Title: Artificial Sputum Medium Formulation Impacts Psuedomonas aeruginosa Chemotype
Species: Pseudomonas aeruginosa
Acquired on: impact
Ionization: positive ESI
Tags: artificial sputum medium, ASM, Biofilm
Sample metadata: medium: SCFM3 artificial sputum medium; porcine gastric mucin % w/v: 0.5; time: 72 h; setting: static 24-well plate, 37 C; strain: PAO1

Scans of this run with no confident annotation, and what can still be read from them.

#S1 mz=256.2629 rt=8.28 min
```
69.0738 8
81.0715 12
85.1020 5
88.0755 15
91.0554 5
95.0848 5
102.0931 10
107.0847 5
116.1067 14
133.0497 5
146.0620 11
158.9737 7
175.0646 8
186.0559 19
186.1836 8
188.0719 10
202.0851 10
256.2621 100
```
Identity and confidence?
Ion formula probably C16H34NO+.

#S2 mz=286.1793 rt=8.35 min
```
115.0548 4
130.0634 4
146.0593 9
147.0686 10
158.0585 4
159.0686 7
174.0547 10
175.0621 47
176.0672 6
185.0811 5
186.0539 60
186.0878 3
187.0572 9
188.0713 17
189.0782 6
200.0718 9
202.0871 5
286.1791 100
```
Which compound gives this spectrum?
C18H24NO2+; most likely C18H23NO2 as [M+H]+. No structure assigned. This scan alone may not settle the call. Estimated probability 0.75.
Assigned peaks: 286.1791 = precursor; 189.0782 = C11H11NO2+•; 186.0539 = C11H8NO2+; 175.0621 = C10H9NO2+•; 174.0547 = C10H8NO2+; 158.0585 = C10H8NO+; 146.0593 = C9H8NO+; 115.0548 = C9H7+
Possible structures for C18H23NO2 [M+H]+ (probability): 1-hydroxy-2-(non-1-en-1-yl)quinolin-4-one, CCCCCCCC=Cc1cc(=O)c2ccccc2n1O 0.11; 3-(3-cyclohexylpropyl)-4-hydroxy-1H-quinolin-2-one, O=c1[nH]c2ccccc2c(O)c1CCCC1CCCCC1 0.04; something else 0.85

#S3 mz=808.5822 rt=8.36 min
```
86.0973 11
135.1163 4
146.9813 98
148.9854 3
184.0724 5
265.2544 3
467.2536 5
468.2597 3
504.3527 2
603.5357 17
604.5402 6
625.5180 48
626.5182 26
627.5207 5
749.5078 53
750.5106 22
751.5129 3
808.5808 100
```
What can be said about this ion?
Ion formula C44H84NNaO8P+; adduct and structure open. Estimated probability 0.95.
Assigned peaks: 808.5808 = precursor; 749.5078 = C41H75NaO8P+ (loss of C3H9N); 467.2536 = C23H41NaO6P+; 146.9813 = C2H5NaO4P+

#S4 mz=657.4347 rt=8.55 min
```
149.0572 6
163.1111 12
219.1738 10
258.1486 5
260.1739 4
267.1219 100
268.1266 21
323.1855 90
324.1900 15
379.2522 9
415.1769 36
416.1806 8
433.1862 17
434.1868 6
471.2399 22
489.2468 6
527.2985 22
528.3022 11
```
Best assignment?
Tentatively CC(C)(C)c1cc(CCC(=O)OCC(CO)(CO)COC(=O)CCc2cc(C(C)(C)C)c(O)c(C(C)(C)C)c2)cc(C(C)(C)C)c1O (C39H60O8, [M+H]+). Likely class: Benzene and substituted derivatives. Estimated probability 0.64.
Assigned peaks: 527.2985 = C31H43O7+; 489.2468 = C27H37O8+; 433.1862 = C23H29O8+; 323.1855 = C18H27O5+; 267.1219 = C14H19O5+; 219.1738 = C15H23O+; 163.1111 = C11H15O+
Possible structures for C39H60O8 [M+H]+ (probability): CC(C)(C)c1cc(CCC(=O)OCC(CO)(CO)COC(=O)CCc2cc(C(C)(C)C)c(O)c(C(C)(C)C)c2)cc(C(C)(C)C)c1O 0.64; CC(C)(C)c1cc(CCC(=O)OCC(C)(COC(=O)CCc2cc(C(C)(C)C)c(O)c(C(C)(C)C)c2)C(O)O)cc(C(C)(C)C)c1O 0.07; something else 0.29

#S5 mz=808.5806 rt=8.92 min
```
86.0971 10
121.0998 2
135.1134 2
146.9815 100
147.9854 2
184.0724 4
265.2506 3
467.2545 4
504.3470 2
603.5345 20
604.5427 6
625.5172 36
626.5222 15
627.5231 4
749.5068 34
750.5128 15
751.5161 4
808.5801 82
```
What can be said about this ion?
C44H84NNaO8P+; most likely C44H84NO8P as [M+Na]+. No structure assigned. Estimated probability 0.71.
Assigned peaks: 808.5801 = precursor; 749.5068 = C41H75NaO8P+ (loss of C3H9N); 603.5345 = C39H71O4+; 146.9815 = C2H5NaO4P+; 86.0971 = C5H12N+

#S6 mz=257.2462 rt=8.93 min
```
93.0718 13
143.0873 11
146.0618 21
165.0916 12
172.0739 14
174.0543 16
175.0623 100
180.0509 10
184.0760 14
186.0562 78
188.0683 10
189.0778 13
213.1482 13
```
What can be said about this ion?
Ion formula probably C16H33O2+. This scan alone may not settle the call. Much of the strong signal is not assigned to this ion.

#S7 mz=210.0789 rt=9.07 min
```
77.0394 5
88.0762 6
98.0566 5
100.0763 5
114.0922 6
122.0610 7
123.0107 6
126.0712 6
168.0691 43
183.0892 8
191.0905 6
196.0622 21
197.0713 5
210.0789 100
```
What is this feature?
Probably not a sample metabolite as such: calcium adduct ion, CaC9H16NO2+. Estimated probability 0.53.

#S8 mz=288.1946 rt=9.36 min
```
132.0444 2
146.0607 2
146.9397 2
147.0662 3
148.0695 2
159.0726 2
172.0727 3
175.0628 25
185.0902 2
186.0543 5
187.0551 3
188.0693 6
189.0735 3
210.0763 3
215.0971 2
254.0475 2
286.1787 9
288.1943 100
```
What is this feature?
Ion formula C18H26NO2+; adduct and structure open. This scan alone may not settle the call.

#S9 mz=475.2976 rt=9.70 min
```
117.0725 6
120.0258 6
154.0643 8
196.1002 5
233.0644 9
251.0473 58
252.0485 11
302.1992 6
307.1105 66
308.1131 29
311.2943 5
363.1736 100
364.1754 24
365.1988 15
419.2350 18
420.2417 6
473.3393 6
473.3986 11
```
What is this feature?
Ion formula probably C28H44O4P+. This scan alone may not settle the call.

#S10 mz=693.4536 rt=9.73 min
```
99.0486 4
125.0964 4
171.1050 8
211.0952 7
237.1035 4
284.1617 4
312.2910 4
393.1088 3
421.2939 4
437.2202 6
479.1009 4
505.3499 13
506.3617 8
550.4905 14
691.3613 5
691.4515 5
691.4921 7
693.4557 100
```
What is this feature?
Ion formula probably C37H66NaO10+. This scan alone may not settle the call.

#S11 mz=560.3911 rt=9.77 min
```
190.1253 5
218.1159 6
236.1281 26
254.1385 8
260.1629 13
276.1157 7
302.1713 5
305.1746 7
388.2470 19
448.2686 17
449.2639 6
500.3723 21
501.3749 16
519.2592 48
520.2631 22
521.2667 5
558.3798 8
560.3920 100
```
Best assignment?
C31H55NNaO6+; most likely C31H55NO6 as [M+Na]+. No structure assigned. This scan alone may not settle the call. Estimated probability 0.77.
Assigned peaks: 560.3920 = precursor; 501.3749 = C29H52NNaO4+•; 388.2470 = C21H35NNaO4+; 305.1746 = C18H25O4+; 302.1713 = C16H25NNaO3+; 254.1385 = C13H20NO4+; 236.1281 = C13H18NO3+; 218.1159 = C13H16NO2+

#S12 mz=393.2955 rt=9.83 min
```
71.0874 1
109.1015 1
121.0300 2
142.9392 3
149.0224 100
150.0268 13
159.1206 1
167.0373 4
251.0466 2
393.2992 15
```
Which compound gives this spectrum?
Ion formula C22H42NaO4+; adduct and structure open. This scan alone may not settle the call.

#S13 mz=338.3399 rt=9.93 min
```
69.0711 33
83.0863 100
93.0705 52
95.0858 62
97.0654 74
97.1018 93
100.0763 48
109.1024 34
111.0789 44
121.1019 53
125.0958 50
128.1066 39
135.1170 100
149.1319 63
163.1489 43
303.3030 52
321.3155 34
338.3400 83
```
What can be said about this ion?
C22H44NO+; most likely C22H43NO as [M+H]+. No structure assigned. Estimated probability 0.95.
Assigned peaks: 338.3400 = precursor; 321.3155 = C22H41O+ (loss of NH3); 303.3030 = C22H39+ (loss of H2O + NH3); 149.1319 = C11H17+; 135.1170 = C10H15+; 128.1066 = C7H14NO+; 125.0958 = C8H13O+; 100.0763 = C5H10NO+; 97.1018 = C7H13+; 97.0654 = C6H9O+; 95.0858 = C7H11+; 93.0705 = C7H9+; 83.0863 = C6H11+

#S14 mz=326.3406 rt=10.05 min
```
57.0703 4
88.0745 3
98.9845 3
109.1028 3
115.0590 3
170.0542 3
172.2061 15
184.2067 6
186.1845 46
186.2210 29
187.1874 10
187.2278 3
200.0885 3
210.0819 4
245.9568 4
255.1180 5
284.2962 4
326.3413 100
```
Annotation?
C21H44NO+; most likely C21H43NO as [M+H]+. No structure assigned. Estimated probability 0.71.
Assigned peaks: 326.3413 = precursor; 186.2210 = C12H28N+; 186.1845 = C11H24NO+; 172.2061 = C11H26N+; 88.0745 = C4H10NO+; 57.0703 = C4H9+

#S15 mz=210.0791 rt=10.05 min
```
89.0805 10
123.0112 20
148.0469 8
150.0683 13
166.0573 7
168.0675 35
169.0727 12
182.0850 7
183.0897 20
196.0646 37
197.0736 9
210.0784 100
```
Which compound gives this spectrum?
Ion formula probably C7H16NO4S+. This scan alone may not settle the call.
